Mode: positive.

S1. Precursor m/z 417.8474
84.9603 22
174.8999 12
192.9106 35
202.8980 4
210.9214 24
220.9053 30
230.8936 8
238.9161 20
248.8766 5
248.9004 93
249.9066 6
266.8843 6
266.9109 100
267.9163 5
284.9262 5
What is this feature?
Reads as inorganic or metal-containing ion. Confidence 0.80. Retention 473 s.

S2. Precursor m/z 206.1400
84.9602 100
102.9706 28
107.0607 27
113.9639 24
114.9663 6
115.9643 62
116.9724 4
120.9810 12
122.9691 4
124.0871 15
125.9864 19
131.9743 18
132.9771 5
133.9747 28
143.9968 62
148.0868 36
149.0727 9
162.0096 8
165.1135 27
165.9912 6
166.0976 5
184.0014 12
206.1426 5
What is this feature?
The ion is C10H16N5+. This scan alone may not settle the call. Much of the strong signal is not assigned to this ion. Retention 474 s.

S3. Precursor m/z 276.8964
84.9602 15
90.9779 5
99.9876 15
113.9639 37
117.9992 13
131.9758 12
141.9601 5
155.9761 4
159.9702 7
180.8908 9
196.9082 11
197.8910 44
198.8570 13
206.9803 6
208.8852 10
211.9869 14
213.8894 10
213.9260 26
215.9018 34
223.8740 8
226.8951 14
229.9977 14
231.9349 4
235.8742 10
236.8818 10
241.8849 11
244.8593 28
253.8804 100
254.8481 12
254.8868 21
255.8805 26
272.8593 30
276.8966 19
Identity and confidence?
Reads as inorganic or metal-containing ion. Confidence 0.80. Retention 473 s.

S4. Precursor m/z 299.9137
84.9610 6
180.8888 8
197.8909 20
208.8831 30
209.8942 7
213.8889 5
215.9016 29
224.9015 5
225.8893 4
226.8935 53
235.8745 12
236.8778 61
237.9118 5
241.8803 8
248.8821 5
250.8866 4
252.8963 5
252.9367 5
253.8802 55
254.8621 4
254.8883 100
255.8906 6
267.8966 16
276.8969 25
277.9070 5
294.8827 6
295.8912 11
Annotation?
Reads as inorganic or metal-containing ion. Confidence 0.80. Retention 472 s.

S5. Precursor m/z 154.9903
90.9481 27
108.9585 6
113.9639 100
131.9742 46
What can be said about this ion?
Reads as inorganic or metal-containing ion. Confidence 0.80. Retention 473 s.

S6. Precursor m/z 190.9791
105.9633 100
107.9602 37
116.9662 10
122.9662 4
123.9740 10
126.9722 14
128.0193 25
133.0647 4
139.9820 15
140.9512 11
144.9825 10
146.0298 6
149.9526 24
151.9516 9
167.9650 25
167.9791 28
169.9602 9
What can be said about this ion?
Reads as inorganic or metal-containing ion. Confidence 0.80. Retention 473 s.

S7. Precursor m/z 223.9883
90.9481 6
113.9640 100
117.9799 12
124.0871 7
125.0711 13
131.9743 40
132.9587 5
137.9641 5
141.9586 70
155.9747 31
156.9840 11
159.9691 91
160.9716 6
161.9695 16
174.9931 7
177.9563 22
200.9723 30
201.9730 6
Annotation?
Reads as inorganic or metal-containing ion. Confidence 0.80. Retention 473 s.

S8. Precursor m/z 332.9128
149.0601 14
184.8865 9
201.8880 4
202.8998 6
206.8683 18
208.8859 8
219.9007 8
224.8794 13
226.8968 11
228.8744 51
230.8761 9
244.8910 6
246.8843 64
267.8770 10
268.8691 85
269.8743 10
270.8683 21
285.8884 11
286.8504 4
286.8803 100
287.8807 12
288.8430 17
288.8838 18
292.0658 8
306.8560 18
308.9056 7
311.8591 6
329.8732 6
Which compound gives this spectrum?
Reads as inorganic or metal-containing ion. Confidence 0.80. Retention 472 s.

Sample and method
Listed for the study as a whole: Homo sapiens, environmental samples
Instrument: Orbitrap (Q-Exactive)
Preparation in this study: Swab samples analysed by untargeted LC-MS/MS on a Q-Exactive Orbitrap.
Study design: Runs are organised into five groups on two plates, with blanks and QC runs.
Sample: material: swab
